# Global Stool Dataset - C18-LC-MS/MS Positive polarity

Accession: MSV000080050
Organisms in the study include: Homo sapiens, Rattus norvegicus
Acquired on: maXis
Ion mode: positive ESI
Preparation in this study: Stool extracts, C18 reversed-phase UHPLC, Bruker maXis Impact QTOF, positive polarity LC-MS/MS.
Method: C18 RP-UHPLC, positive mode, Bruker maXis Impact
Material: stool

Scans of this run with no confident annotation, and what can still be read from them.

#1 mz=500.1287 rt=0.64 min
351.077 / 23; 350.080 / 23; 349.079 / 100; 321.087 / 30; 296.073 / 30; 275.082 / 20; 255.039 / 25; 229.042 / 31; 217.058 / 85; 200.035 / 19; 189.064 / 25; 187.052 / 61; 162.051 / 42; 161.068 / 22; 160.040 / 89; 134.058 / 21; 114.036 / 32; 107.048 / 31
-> No confident formula. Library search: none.

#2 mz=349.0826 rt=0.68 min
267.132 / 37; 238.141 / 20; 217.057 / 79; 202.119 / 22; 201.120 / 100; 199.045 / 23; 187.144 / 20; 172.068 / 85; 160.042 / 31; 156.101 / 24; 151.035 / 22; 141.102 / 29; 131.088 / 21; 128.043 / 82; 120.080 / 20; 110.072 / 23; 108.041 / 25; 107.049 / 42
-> Small ions: 120.080 C8H10N+, 107.049 C7H7O+. No confident formula. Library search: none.

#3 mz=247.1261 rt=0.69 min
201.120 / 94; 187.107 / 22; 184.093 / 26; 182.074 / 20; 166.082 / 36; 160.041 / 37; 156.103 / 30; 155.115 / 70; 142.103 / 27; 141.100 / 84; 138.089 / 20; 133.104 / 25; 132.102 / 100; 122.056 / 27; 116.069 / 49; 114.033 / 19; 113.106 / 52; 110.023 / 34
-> Neutral losses: CH2O2 to 201.120. Small ions: 132.102 C6H14NO2+, 113.106 C6H13N2+. No confident formula. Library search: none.

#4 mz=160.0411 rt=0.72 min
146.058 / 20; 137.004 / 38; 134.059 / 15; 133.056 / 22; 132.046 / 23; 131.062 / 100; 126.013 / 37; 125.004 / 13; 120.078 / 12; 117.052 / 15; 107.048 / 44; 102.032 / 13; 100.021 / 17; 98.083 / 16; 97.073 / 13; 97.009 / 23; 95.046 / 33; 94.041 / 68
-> Neutral losses: CO to 132.046, H2O + NH3 to 125.004, C2H4O2 to 100.021. No confident formula. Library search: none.

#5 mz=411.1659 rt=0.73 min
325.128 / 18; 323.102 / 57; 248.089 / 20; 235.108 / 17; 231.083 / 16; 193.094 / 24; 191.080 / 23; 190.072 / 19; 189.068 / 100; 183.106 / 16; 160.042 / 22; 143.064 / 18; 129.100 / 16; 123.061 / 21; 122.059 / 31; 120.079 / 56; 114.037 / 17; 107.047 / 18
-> No confident formula. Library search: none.

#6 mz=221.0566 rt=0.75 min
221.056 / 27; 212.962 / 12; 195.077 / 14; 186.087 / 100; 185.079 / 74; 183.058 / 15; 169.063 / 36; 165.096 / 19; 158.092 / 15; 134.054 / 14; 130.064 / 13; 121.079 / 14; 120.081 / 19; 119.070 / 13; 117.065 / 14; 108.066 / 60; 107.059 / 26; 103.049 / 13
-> Neutral losses: HCl to 185.079. Small ions: 158.092 C6H12N3O2+, 119.070 C5H11O3+, 117.065 C4H9N2O2+, 107.059 C6H7N2+. No confident formula. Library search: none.

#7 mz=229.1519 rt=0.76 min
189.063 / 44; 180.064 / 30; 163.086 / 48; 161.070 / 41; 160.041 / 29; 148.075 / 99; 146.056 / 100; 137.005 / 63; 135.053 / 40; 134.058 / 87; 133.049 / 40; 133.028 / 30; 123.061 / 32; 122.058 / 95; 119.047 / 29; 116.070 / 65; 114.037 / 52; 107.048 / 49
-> Small ions: 116.070 C5H10NO2+. No confident formula. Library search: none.

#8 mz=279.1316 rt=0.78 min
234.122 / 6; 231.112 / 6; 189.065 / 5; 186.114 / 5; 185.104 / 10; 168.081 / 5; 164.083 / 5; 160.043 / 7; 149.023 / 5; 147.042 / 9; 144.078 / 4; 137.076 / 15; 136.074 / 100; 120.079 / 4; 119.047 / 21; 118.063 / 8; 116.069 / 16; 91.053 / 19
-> Ion formula probably C12H20N2NaO4+.

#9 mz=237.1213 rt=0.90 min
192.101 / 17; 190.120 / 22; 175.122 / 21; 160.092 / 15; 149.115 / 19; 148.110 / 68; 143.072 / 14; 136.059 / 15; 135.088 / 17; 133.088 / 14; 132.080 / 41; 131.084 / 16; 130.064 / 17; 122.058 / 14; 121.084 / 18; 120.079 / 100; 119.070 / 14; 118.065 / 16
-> Small ions: 132.080 C9H10N+, 119.070 C5H11O3+, 118.065 C8H8N+. No confident formula. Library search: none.

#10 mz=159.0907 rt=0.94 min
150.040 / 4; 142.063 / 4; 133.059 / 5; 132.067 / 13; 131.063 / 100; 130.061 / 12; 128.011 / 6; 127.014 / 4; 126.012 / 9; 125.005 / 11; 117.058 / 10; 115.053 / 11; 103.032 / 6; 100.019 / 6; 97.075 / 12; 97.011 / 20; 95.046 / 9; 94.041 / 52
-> Ion formula probably C10H11N2+. A better scan would help confirm this. Some main peaks are unassigned, so the spectrum may be mixed.

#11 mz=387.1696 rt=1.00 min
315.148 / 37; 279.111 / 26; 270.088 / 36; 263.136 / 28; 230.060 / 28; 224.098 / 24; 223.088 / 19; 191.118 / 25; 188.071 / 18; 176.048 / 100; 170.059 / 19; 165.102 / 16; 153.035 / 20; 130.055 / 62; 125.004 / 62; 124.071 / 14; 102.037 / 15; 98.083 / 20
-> Small ions: 165.102 C9H13N2O+. Formula candidates: C16H27N4O5S+ (score 0.11, explains 95%). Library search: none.

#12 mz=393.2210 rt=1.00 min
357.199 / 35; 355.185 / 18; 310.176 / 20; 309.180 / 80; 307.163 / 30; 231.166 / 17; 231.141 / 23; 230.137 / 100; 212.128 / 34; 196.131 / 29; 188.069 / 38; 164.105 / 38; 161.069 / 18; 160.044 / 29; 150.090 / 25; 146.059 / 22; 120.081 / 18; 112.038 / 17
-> Ion formula probably C17H33N2O8+. A better scan would help confirm this.

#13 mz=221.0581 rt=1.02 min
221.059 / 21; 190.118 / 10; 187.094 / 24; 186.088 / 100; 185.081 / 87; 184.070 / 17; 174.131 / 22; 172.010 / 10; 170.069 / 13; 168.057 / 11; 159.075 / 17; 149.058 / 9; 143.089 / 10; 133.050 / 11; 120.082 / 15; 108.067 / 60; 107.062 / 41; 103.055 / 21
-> Composition C10H10ClN4+; not identified further. A better scan would help confirm this.

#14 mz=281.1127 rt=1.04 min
235.111 / 4; 200.073 / 5; 189.099 / 5; 175.084 / 4; 166.085 / 13 [C9H12NO2+]; 149.022 / 4; 146.059 / 5 [C9H8NO+]; 131.049 / 8 [C9H7O+]; 130.065 / 3; 121.082 / 12; 120.081 / 100 [C8H10N+]; 103.054 / 10 [C8H7+]
-> [M+H]+ of C13H16N2O5; best candidate, uncertain: beta-aspartyl-phenylalanine, NC(CC(=O)NC(Cc1ccccc1)C(=O)O)C(=O)O.
Ranked candidates for C13H16N2O5 [M+H]+: beta-aspartyl-phenylalanine, NC(CC(=O)NC(Cc1ccccc1)C(=O)O)C(=O)O (51%) | Asp-Phe, NC(CC(=O)O)C(=O)NC(Cc1ccccc1)C(=O)O (6%) | none of these (43%)

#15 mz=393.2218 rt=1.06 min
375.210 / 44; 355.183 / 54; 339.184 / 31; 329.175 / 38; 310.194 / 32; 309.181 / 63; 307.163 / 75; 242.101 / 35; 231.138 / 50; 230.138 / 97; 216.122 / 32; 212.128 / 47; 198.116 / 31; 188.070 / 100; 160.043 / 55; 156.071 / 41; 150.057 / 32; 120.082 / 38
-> Composition C17H33N2O8+; not identified further. A better scan would help confirm this.

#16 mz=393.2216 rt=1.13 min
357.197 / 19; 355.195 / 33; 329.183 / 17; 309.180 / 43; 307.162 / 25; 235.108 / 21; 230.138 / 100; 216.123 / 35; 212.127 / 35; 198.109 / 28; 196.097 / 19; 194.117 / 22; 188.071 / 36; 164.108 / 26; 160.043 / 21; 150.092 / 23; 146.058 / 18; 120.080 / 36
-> Composition C17H33N2O8+; not identified further. A better scan would help confirm this.

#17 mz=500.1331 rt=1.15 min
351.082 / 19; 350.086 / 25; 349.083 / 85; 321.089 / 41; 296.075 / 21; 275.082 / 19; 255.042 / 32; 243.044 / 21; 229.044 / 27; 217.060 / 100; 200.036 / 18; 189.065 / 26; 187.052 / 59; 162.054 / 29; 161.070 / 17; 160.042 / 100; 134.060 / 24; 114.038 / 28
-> Formula candidates: C20H26N3O10S+ (score 0.56, explains 89%). The first would be C20H25N3O10S as [M+H]+. Under C20H26N3O10S+: assigned ions: 351.082 C15H15N2O8+, 349.083 C16H17N2O5S+, 321.089 C15H17N2O4S+, 229.044 C8H9N2O6+, 217.060 C11H9N2O3+, 189.065 C10H9N2O2+, 162.054 C9H8NO2+, 161.070 C9H9N2O+, 160.042 C6H10NO2S+, 134.060 C8H8NO+. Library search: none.

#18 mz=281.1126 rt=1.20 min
235.107 / 5 [C12H15N2O3+ (loss of CH2O2)]; 189.104 / 4; 175.087 / 3; 172.076 / 5; 167.090 / 3; 166.086 / 15 [C9H12NO2+]; 149.058 / 3; 146.060 / 6 [C9H8NO+]; 131.048 / 3; 130.063 / 4; 121.083 / 17; 120.081 / 100 [C8H10N+]; 104.056 / 5; 103.054 / 16 [C8H7+]
-> [M+H]+ of C13H16N2O5; best candidate, uncertain: beta-aspartyl-phenylalanine, NC(CC(=O)NC(Cc1ccccc1)C(=O)O)C(=O)O.
Ranked candidates for C13H16N2O5 [M+H]+: beta-aspartyl-phenylalanine, NC(CC(=O)NC(Cc1ccccc1)C(=O)O)C(=O)O (52%) | Asp-Phe, NC(CC(=O)O)C(=O)NC(Cc1ccccc1)C(=O)O (6%) | none of these (42%)

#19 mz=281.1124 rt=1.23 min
235.101 / 4; 189.102 / 4 [C11H13N2O+ (loss of C2H4O4)]; 172.072 / 4; 166.085 / 11 [C9H12NO2+]; 149.021 / 3; 146.059 / 5 [C9H8NO+]; 131.048 / 5 [C9H7O+]; 130.063 / 4; 121.082 / 9; 120.080 / 100 [C8H10N+]; 107.048 / 3; 103.053 / 11 [C8H7+]
-> [M+H]+ of C13H16N2O5; best candidate, uncertain: beta-aspartyl-phenylalanine, NC(CC(=O)NC(Cc1ccccc1)C(=O)O)C(=O)O.
Ranked candidates for C13H16N2O5 [M+H]+: beta-aspartyl-phenylalanine, NC(CC(=O)NC(Cc1ccccc1)C(=O)O)C(=O)O (52%) | Asp-Phe, NC(CC(=O)O)C(=O)NC(Cc1ccccc1)C(=O)O (6%) | none of these (42%)

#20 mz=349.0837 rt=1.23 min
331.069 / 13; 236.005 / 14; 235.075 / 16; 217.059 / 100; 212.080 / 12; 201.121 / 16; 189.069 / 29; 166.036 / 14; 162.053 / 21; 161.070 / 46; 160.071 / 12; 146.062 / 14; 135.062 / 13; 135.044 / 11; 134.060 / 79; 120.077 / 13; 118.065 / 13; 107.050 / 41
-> Small ions: 118.065 C8H8N+. No confident formula. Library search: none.

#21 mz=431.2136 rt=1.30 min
302.159 / 9 [C14H24NO6+]; 255.143 / 8 [C10H23O7+]; 206.099 / 9; 204.108 / 20; 203.102 / 100 [C8H15N2O4+]; 202.126 / 15; 201.120 / 48; 199.112 / 8; 194.084 / 10; 188.074 / 10; 184.106 / 9; 183.112 / 9 [C9H15N2O2+]; 167.084 / 11 [C13H11+]; 163.058 / 8; 157.099 / 11; 156.105 / 9; 141.102 / 16 [C7H13N2O+]; 132.069 / 10
-> C18H31N4O8+; most likely C18H30N4O8 as [M+H]+. No structure assigned. A better scan would help confirm this.

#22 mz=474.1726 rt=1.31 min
474.169 / 14 [C20H24N7O7+ precursor]; 378.716 / 10; 346.135 / 12; 345.132 / 79; 339.213 / 12; 328.119 / 17 [C19H14N5O+]; 327.120 / 100; 302.122 / 21; 284.115 / 22 [C16H16N2O3+•]; 259.120 / 10 [C15H17NO3+•]; 247.103 / 10 [C8H15N4O5+]; 230.079 / 14 [C9H8N7O+]; 228.135 / 14; 213.097 / 13 [C8H13N4O3+]; 199.067 / 10; 189.071 / 17; 187.099 / 12 [C12H13NO+•]; 134.053 / 18
-> [M+H]+ of C20H23N7O7; probably Folinic acid, Nc1nc(=O)c2c([nH]1)NCC(CNc1ccc(C(=O)NC(CCC(=O)O)C(=O)O)cc1)N2C=O or a near isomer.
Ranked candidates for C20H23N7O7 [M+H]+: Folinic acid, Nc1nc(=O)c2c([nH]1)NCC(CNc1ccc(C(=O)NC(CCC(=O)O)C(=O)O)cc1)N2C=O (44%) | 10-Formyltetrahydrofolate, Nc1nc2c(c(=O)[nH]1)NC(CN(C=O)c1ccc(C(=O)NC(CCC(=O)O)C(=O)O)cc1)CN2 (19%) | CN1C(=O)c2nc(N)nc(=O)n2CC1CNc1ccc(C(=O)NC(CCC(=O)O)C(=O)O)cc1 (18%) | Nc1nc(O)c2c(n1)NC(CNc1ccc(C(=O)NC(CCC(=O)O)C(=O)O)cc1)CN2C=O (4%) | none of these (15%)

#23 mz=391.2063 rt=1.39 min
357.193 / 20; 355.182 / 41; 329.193 / 8; 311.163 / 10; 309.176 / 14; 307.163 / 40 [C16H23N2O4+ (loss of CH8O4)]; 230.138 / 100 [C11H20NO4+]; 212.130 / 14 [C14H16N2+•]; 199.057 / 8; 198.113 / 10 [C13H14N2+•]; 178.046 / 12; 170.083 / 9; 164.105 / 13; 161.073 / 11; 160.041 / 12; 155.087 / 10; 150.088 / 12; 116.070 / 18 [C5H10NO2+]
-> C17H31N2O8+; most likely C17H30N2O8 as [M+H]+. No structure assigned. Class: Carboxylic acids and derivatives. A better scan would help confirm this.
Ranked candidates for C17H30N2O8 [M+H]+: CC(C)CC(NCC(=O)C(O)C(O)C(O)CO)C(=O)N1CCCC1C(=O)O (in silico) (10%) | CCC(C)C(NCC(=O)C(O)C(O)C(O)CO)C(=O)N1CCCC1C(=O)O (in silico) (3%) | none of these (87%)

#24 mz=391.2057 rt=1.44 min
373.192 / 19; 355.186 / 36 [C17H27N2O6+ (loss of 2 H2O)]; 347.181 / 19 [C15H27N2O7+ (loss of C2H4O)]; 309.178 / 23 [C16H25N2O4+ (loss of CH6O4)]; 309.143 / 14 [C15H21N2O5+ (loss of C2H10O3)]; 308.164 / 12; 307.165 / 24 [C16H23N2O4+ (loss of CH8O4)]; 281.102 / 15 [C14H17O6+]; 231.139 / 22; 230.138 / 100 [C11H20NO4+]; 229.153 / 17 [C11H21N2O3+]; 212.127 / 38 [C11H18NO3+]; 164.106 / 14 [C10H14NO+]; 150.088 / 19; 128.104 / 15; 127.000 / 19; 120.052 / 14; 116.071 / 17
-> C17H31N2O8+; most likely C17H30N2O8 as [M+H]+. No structure assigned. Class: Carboxylic acids and derivatives. A better scan would help confirm this.
Ranked candidates for C17H30N2O8 [M+H]+: CC(C)CC(NCC(=O)C(O)C(O)C(O)CO)C(=O)N1CCCC1C(=O)O (in silico) (14%) | none of these (86%)

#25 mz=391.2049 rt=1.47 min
373.199 / 14; 356.191 / 17 [C17H28N2O6+•]; 355.184 / 38 [C17H27N2O6+ (loss of 2 H2O)]; 329.175 / 27; 309.171 / 16; 308.167 / 13; 307.163 / 42 [C16H23N2O4+ (loss of CH8O4)]; 286.097 / 15; 242.103 / 13 [C14H14N2O2+•]; 230.137 / 100 [C11H20NO4+]; 229.153 / 14 [C11H21N2O3+]; 212.127 / 29 [C11H18NO3+]; 210.115 / 14 [C14H14N2+•]; 194.115 / 11; 164.104 / 19; 138.055 / 16 [C7H8NO2+]; 133.027 / 11; 116.069 / 12
-> C17H31N2O8+; most likely C17H30N2O8 as [M+H]+. No structure assigned. Class: Carboxylic acids and derivatives.
Ranked candidates for C17H30N2O8 [M+H]+: CC(C)CC(NCC(=O)C(O)C(O)C(O)CO)C(=O)N1CCCC1C(=O)O (in silico) (17%) | CCC(C)C(NCC(=O)C(O)C(O)C(O)CO)C(=O)N1CCCC1C(=O)O (in silico) (3%) | none of these (80%)
